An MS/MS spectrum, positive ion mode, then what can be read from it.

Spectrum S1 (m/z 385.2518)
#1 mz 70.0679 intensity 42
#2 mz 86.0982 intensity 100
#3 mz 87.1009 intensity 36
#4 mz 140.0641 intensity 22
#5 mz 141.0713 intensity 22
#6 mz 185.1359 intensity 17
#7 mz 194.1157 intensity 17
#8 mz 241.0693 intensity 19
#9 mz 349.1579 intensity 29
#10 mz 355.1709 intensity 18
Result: Composition C19H34N3O5+; not identified further. What was isolated is the M+1 isotope of that ion. RT = 15.9 min

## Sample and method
Source given for the study: vinegar
MS platform: Agilent 5977B,  TripleTOF5600
Sample: material: commercial vinegar
Title: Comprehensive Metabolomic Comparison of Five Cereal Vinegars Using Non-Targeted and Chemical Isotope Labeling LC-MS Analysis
